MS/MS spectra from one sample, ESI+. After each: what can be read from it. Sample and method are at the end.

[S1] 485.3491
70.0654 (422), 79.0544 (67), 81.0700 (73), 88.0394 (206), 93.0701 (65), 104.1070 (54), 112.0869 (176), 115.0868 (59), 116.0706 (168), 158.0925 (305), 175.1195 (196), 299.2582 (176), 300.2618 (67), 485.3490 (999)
A weak lead: FA 22:6 amide of arginine, C28H44N4O3, [M+H]+. Estimated probability 0.84. tR 352 s.
Peak assignments: 485.3490 C28H45N4O3+ (precursor); 299.2582 C18H35O3+; 175.1195 C6H15N4O2+; 158.0925 C6H12N3O2+; 116.0706 C5H10NO2+; 115.0868 C5H11N2O+; 112.0869 C5H10N3+; 104.1070 C5H14NO+; 93.0701 C7H9+; 88.0394 C3H6NO2+; 81.0700 C6H9+; 79.0544 C6H7+; 70.0654 C4H8N+

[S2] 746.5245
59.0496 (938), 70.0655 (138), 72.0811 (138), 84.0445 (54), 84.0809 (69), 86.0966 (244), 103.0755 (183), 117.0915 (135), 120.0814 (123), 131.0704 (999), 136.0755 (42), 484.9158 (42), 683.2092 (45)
Ion formula probably C36H76NO14+. Estimated probability 0.78. tR 352 s.
Peak assignments: 131.0704 C6H11O3+; 117.0915 C6H13O2+; 103.0755 C5H11O2+; 59.0496 C3H7O+

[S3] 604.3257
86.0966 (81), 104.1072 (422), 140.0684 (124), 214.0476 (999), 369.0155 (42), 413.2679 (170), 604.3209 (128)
Likely formula C34H47NO7 ([M+Na]+, ion C34H47NNaO7+). Estimated probability 0.81. tR 354 s.
Ranked candidates for C34H47NO7 [M+Na]+: CC(CCC(=O)O)C1CCC2C3C(O)CC4CC(OC(=O)CC5C(=O)Nc6ccccc65)CCC4(C)C3CC(O)C12C (in silico) 0.17; none of these 0.83
Peak assignments: 604.3209 C34H47NNaO7+ (precursor); 214.0476 C10H9NNaO3+; 140.0684 C5H11NNaO2+; 104.1072 C5H14NO+; 86.0966 C5H12N+

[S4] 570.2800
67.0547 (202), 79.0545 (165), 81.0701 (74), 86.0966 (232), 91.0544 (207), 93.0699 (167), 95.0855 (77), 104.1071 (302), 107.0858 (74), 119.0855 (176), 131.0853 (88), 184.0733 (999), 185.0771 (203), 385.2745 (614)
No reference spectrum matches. No formula scored well. Small ions: 131.0853 C10H11+, 119.0855 C9H11+, 107.0858 C8H11+, 104.1071 C5H14NO+, 95.0855 C7H11+, 93.0699 C7H9+, 91.0544 C7H7+, 86.0966 C5H12N+, 81.0701 C6H9+, 79.0545 C6H7+, 67.0547 C5H7+. Possible markers: 104.1071 (choline), 91.0544 (benzyl or tropylium). tR 355 s.

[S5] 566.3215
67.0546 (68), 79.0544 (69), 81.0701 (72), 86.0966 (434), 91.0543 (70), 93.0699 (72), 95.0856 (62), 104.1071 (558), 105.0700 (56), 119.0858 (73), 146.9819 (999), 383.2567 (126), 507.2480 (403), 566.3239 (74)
Likely formula C28H50NO7P ([M+Na]+, ion C28H50NNaO7P+). Likely class: Glycerophospholipids. Estimated probability 0.98. tR 356 s.
Peak assignments: 566.3239 C28H50NNaO7P+ (precursor); 507.2480 C25H41NaO7P+ (C3H9N lost); 146.9819 C2H5NaO4P+; 119.0858 C9H11+; 105.0700 C8H9+; 104.1071 C5H14NO+; 95.0856 C7H11+; 93.0699 C7H9+; 91.0543 C7H7+; 86.0966 C5H12N+; 81.0701 C6H9+; 79.0544 C6H7+; 67.0546 C5H7+

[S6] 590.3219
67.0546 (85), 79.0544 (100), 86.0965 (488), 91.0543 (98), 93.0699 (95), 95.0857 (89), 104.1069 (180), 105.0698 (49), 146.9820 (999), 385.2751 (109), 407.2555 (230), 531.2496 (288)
A weak lead: LPC 22:6, C30H50NO7P, [M+Na]+. Estimated probability 0.60. tR 357 s.
Peak assignments: 531.2496 C27H41NaO7P+ (C3H9N lost); 385.2751 C25H37O3+; 146.9820 C2H5NaO4P+; 105.0698 C8H9+; 104.1069 C5H14NO+; 95.0857 C7H11+; 93.0699 C7H9+; 91.0543 C7H7+; 86.0965 C5H12N+; 79.0544 C6H7+; 67.0546 C5H7+

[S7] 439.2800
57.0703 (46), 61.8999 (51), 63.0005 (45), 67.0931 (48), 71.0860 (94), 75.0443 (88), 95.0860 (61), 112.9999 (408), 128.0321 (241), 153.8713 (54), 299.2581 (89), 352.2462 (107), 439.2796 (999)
Ion formula probably C21H40N2NaO6+. This scan alone may not settle the call. Estimated probability 0.60. tR 359 s.
Peak assignments: 439.2796 C21H40N2NaO6+ (precursor); 352.2462 C18H35NNaO4+ (C3H5NO2 lost); 299.2581 C18H35O3+; 128.0321 C3H7NNaO3+; 95.0860 C7H11+; 75.0443 C3H7O2+; 71.0860 C5H11+; 57.0703 C4H9+

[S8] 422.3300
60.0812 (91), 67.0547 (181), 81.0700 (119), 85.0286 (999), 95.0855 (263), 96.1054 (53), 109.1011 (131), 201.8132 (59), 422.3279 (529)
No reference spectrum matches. Tentative formulas, best first: C22H48NO4S+ (score 0.30, explains 86%). Small ions: 109.1011 C8H13+, 95.0855 C7H11+, 85.0286 C4H5O2+, 81.0700 C6H9+, 67.0547 C5H7+, 60.0812 C3H10N+. Possible markers: 85.0286 (the acylcarnitine marker). tR 359 s.

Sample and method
Organism or sample type: Mus musculus
MS platform: Q Exactive
Preparation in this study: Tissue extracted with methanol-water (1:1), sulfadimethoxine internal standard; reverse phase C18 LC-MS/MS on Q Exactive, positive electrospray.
Sample metadata: extract: methanol-water (1:1); material: ileum; method: reverse phase C18, positive ESI, Q Exactive
Title: ABX 3D Mouse Plates 1-16
Keywords: 3DMouse
Repository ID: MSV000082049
